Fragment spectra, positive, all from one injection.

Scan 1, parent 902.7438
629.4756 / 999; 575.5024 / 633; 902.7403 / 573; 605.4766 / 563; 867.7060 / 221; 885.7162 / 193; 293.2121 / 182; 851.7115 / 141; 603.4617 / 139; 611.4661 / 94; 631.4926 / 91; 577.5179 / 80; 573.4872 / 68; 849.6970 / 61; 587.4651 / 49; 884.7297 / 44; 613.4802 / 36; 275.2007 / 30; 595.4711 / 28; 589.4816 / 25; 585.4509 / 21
Best ion formula, uncertain: C55H100NO8+. Observed at 517 s.
Peak formulas, by exact mass: 293.2121 C18H29O3+; 573.4872 C37H65O4+; 575.5024 C37H67O4+; 577.5179 C37H69O4+; 587.4651 C37H63O5+; 603.4617 C37H63O6+; 605.4766 C37H65O6+; 629.4756 C39H65O6+; 631.4926 C39H67O6+; 849.6970 C55H93O6+ (2 H2O + NH3 lost); 867.7060 C55H95O7+ (H2O + NH3 lost); 884.7297 C55H98NO7+ (H2O lost); 885.7162 C55H97O8+ (NH3 lost); 902.7403 C55H100NO8+ (precursor)

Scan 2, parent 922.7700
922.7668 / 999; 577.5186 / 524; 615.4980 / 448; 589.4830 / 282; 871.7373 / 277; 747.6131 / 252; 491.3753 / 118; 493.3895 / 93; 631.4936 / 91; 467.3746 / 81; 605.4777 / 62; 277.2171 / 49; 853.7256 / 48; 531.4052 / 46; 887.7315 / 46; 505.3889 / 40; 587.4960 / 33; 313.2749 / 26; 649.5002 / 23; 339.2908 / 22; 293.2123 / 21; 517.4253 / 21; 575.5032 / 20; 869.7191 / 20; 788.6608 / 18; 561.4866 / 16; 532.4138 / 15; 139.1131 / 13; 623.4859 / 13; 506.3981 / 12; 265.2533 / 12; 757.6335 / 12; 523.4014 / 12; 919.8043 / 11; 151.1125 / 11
Best ion formula, uncertain: C55H104NO9+. Observed at 517 s.
Peak formulas, by exact mass: 277.2171 C18H29O2+; 293.2123 C18H29O3+; 313.2749 C19H37O3+; 339.2908 C21H39O3+; 467.3746 C28H51O5+; 491.3753 C30H51O5+; 493.3895 C30H53O5+; 505.3889 C31H53O5+; 577.5186 C37H69O4+; 589.4830 C37H65O5+; 605.4777 C37H65O6+; 649.5002 C39H69O7+; 747.6131 C46H83O7+; 887.7315 C55H99O8+ (H2O + NH3 lost); 922.7668 C55H104NO9+ (precursor)

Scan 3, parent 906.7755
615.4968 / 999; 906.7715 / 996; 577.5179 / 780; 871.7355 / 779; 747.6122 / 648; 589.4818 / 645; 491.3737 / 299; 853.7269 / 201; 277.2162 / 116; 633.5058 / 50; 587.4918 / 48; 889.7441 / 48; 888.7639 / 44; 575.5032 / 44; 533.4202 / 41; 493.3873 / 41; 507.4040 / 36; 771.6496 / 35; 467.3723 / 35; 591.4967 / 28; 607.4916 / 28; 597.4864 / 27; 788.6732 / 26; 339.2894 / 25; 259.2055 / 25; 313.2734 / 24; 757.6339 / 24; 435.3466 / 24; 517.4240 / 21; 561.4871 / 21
The ion is C55H104NO8+. (p = 0.99). Observed at 519 s.
Peak formulas, by exact mass: 277.2162 C18H29O2+; 491.3737 C30H51O5+; 533.4202 C33H57O5+; 575.5032 C37H67O4+; 577.5179 C37H69O4+; 587.4918 C34H67O7+; 589.4818 C37H65O5+; 633.5058 C39H69O6+; 747.6122 C46H83O7+; 853.7269 C55H97O6+ (2 H2O + NH3 lost); 871.7355 C55H99O7+ (H2O + NH3 lost); 888.7639 C55H102NO7+ (H2O lost); 889.7441 C55H101O8+ (NH3 lost); 906.7715 C55H104NO8+ (precursor)

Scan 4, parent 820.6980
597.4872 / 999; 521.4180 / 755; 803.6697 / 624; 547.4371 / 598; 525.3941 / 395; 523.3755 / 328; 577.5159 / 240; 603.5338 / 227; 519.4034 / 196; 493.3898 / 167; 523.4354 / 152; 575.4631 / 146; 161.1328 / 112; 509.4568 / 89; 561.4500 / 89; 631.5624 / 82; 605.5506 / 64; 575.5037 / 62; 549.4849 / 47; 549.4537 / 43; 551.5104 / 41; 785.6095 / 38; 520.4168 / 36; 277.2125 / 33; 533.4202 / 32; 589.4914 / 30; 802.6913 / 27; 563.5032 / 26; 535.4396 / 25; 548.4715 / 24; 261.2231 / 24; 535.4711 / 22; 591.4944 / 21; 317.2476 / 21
Best ion formula, uncertain: C50H94NO7+. A better scan would help confirm this. (p = 0.57). Observed at 522 s.
Peak formulas, by exact mass: 161.1328 C12H17+; 493.3898 C30H53O5+; 509.4568 C32H61O4+; 519.4034 C32H55O5+; 521.4180 C32H57O5+; 523.4354 C32H59O5+; 547.4371 C34H59O5+; 549.4537 C34H61O5+; 549.4849 C35H65O4+; 561.4500 C35H61O5+; 575.4631 C36H63O5+; 575.5037 C37H67O4+; 577.5159 C37H69O4+; 603.5338 C39H71O4+; 605.5506 C39H73O4+; 631.5624 C41H75O4+

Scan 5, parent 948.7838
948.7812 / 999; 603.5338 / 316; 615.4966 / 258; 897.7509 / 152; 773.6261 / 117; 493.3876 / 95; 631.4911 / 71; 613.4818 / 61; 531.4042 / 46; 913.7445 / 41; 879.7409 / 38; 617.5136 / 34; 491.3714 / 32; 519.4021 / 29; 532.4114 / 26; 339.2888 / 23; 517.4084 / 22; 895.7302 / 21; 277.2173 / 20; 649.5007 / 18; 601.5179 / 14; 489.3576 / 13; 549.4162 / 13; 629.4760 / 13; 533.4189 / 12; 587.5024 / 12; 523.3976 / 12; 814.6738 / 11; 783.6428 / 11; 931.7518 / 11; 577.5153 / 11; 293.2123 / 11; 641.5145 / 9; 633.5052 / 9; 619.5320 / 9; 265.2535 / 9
Best ion formula, uncertain: C57H106NO9+. Observed at 522 s.
Peak formulas, by exact mass: 277.2173 C18H29O2+; 339.2888 C21H39O3+; 489.3576 C30H49O5+; 531.4042 C33H55O5+; 549.4162 C33H57O6+; 601.5179 C39H69O4+; 603.5338 C39H71O4+; 615.4966 C39H67O5+; 617.5136 C39H69O5+; 631.4911 C39H67O6+; 649.5007 C39H69O7+; 773.6261 C48H85O7+; 913.7445 C57H101O8+ (H2O + NH3 lost); 948.7812 C57H106NO9+ (precursor)

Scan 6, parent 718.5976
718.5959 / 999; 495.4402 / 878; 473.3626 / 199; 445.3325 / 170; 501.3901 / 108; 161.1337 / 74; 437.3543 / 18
[M+NH4]+ of C44H76O6; a weak lead is (3-hexadecanoyloxy-2-octadecanoyloxypropyl) benzoate, CCCCCCCCCCCCCCCCCC(=O)OC(COC(=O)CCCCCCCCCCCCCCC)COC(=O)c1ccccc1 or something close to it. (p = 0.51). Observed at 524 s.
Peak formulas, by exact mass: 161.1337 C12H17+; 445.3325 C28H45O4+; 473.3626 C30H49O4+; 495.4402 C31H59O4+; 718.5959 C44H80NO6+ (precursor)

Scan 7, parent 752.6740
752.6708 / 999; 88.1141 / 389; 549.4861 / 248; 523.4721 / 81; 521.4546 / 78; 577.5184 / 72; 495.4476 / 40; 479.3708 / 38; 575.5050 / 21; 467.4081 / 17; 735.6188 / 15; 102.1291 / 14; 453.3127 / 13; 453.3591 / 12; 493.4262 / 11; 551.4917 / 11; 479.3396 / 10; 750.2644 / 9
The ion is C46H90NO6+. (p = 0.91). Observed at 524 s.
Peak formulas, by exact mass: 467.4081 C29H55O4+; 521.4546 C33H61O4+; 523.4721 C33H63O4+; 549.4861 C35H65O4+; 577.5184 C37H69O4+; 752.6708 C46H90NO6+ (precursor)

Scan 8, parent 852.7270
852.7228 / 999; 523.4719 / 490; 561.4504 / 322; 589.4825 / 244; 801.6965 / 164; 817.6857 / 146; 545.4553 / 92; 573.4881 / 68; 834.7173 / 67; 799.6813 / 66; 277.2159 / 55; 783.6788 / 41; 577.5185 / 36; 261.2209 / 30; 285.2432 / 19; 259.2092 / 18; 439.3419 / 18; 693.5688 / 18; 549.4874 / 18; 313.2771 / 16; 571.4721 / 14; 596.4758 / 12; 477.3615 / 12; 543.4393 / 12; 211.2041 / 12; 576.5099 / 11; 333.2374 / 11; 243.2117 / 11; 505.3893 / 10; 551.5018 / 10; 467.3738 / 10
Best ion formula, uncertain: C51H98NO8+. Observed at 525 s.

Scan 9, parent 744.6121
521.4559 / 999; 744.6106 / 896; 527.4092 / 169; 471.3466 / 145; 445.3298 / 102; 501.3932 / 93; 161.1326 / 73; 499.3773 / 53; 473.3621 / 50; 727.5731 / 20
Best ion formula, uncertain: C46H82NO6+. Observed at 527 s.
Peak formulas, by exact mass: 161.1326 C12H17+; 445.3298 C28H45O4+; 471.3466 C30H47O4+; 473.3621 C30H49O4+; 499.3773 C32H51O4+; 501.3932 C32H53O4+; 521.4559 C33H61O4+; 527.4092 C34H55O4+; 744.6106 C46H82NO6+ (precursor)

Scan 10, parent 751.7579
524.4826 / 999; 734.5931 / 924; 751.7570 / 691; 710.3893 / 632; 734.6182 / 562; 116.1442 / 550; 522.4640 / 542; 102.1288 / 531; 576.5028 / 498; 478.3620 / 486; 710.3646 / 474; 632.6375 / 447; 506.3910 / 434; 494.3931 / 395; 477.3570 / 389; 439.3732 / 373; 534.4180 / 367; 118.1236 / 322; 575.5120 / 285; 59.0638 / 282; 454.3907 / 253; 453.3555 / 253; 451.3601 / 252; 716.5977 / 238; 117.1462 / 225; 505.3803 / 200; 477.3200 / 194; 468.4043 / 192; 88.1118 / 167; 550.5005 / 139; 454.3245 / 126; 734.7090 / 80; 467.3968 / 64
Fragments with one fitting formula: 118.1236 C6H16NO+, 116.1442 C7H18N+, 102.1288 C6H16N+, 88.1118 C5H14N+. Observed at 529 s.

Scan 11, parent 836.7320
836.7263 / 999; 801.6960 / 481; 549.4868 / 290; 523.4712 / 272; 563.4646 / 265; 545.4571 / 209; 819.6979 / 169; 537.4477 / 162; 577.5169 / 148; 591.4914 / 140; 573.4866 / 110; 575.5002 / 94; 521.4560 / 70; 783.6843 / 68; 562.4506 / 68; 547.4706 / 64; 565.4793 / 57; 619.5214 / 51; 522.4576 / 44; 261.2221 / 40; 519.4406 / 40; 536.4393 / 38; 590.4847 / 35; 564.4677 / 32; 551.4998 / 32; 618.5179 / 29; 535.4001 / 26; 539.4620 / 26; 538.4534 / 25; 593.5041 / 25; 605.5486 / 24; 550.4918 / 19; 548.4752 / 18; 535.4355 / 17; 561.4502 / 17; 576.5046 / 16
Precursor loses H2O + NH3 to 801.6960. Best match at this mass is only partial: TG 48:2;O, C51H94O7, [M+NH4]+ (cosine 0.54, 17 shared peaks). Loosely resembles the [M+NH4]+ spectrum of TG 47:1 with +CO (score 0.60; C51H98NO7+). Observed at 530 s.

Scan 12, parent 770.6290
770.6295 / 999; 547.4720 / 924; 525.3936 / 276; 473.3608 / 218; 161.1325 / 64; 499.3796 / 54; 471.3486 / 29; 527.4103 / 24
Best ion formula, uncertain: C48H84NO6+. Observed at 531 s.
Peak formulas, by exact mass: 161.1325 C12H17+; 473.3608 C30H49O4+; 499.3796 C32H51O4+; 525.3936 C34H53O4+; 547.4720 C35H63O4+; 770.6295 C48H84NO6+ (precursor)

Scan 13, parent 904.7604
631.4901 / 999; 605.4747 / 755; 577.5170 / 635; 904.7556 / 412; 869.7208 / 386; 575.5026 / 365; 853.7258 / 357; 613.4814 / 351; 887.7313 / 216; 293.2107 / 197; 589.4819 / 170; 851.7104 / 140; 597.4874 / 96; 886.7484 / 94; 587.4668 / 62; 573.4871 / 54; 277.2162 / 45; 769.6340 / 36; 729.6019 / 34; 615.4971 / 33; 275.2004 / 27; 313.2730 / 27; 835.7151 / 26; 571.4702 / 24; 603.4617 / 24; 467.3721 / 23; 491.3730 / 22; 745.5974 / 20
Best ion formula, uncertain: C55H102NO8+. Observed at 533 s.
Peak formulas, by exact mass: 277.2162 C18H29O2+; 293.2107 C18H29O3+; 573.4871 C37H65O4+; 575.5026 C37H67O4+; 577.5170 C37H69O4+; 587.4668 C37H63O5+; 589.4819 C37H65O5+; 605.4747 C37H65O6+; 631.4901 C39H67O6+; 851.7104 C55H95O6+ (2 H2O + NH3 lost); 869.7208 C55H97O7+ (H2O + NH3 lost); 886.7484 C55H100NO7+ (H2O lost); 887.7313 C55H99O8+ (NH3 lost); 904.7556 C55H102NO8+ (precursor)

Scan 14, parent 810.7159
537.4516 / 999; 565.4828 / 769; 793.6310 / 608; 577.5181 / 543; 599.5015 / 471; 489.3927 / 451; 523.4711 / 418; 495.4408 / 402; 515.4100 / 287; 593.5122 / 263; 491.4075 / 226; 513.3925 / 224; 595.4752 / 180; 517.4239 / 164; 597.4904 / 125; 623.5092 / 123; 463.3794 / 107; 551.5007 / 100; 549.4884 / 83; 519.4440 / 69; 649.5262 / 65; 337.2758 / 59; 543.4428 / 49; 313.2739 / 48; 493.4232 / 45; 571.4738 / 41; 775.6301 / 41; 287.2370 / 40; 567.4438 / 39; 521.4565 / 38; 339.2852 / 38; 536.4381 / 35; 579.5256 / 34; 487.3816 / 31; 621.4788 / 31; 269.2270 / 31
Best ion formula, uncertain: C49H96NO7+. A better scan would help confirm this. (p = 0.81). Observed at 534 s.
Peak formulas, by exact mass: 287.2370 C20H31O+; 313.2739 C19H37O3+; 337.2758 C21H37O3+; 493.4232 C31H57O4+; 495.4408 C31H59O4+; 523.4711 C33H63O4+; 537.4516 C33H61O5+; 549.4884 C35H65O4+; 551.5007 C35H67O4+; 565.4828 C35H65O5+; 577.5181 C37H69O4+; 593.5122 C37H69O5+

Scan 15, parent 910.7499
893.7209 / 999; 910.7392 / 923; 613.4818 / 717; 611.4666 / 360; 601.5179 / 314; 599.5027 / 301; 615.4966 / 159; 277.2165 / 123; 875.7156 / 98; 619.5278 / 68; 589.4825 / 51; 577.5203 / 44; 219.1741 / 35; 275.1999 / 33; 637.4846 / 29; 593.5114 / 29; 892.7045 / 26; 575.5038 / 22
Likely formula C57H96O7 ([M+NH4]+, ion C57H100NO7+). (p = 0.91). Observed at 535 s.
Peak formulas, by exact mass: 277.2165 C18H29O2+; 577.5203 C37H69O4+; 589.4825 C37H65O5+; 599.5027 C39H67O4+; 601.5179 C39H69O4+; 611.4666 C39H63O5+; 613.4818 C39H65O5+; 615.4966 C39H67O5+; 619.5278 C39H71O5+; 875.7156 C57H95O6+ (H2O + NH3 lost); 893.7209 C57H97O7+ (NH3 lost)

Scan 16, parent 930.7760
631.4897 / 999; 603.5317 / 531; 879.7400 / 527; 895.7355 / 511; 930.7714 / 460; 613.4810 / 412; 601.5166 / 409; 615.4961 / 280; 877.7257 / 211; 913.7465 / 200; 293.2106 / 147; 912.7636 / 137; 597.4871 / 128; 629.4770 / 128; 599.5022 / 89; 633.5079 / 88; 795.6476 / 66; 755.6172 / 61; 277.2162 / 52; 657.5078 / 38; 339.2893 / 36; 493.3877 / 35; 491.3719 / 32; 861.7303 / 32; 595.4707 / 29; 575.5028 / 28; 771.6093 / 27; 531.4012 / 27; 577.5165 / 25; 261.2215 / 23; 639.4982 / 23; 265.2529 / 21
Best ion formula, uncertain: C57H104NO8+. Observed at 535 s.
Peak formulas, by exact mass: 277.2162 C18H29O2+; 293.2106 C18H29O3+; 597.4871 C39H65O4+; 599.5022 C39H67O4+; 601.5166 C39H69O4+; 603.5317 C39H71O4+; 613.4810 C39H65O5+; 615.4961 C39H67O5+; 629.4770 C39H65O6+; 631.4897 C39H67O6+; 633.5079 C39H69O6+; 755.6172 C48H83O6+; 877.7257 C57H97O6+ (2 H2O + NH3 lost); 895.7355 C57H99O7+ (H2O + NH3 lost); 912.7636 C57H102NO7+ (H2O lost); 913.7465 C57H101O8+ (NH3 lost); 930.7714 C57H104NO8+ (precursor)

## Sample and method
Species: Homo sapiens
Material: white adipose tissue
Dose: 1 uM
Method: positive ion mode
Time: 7 days
Dataset: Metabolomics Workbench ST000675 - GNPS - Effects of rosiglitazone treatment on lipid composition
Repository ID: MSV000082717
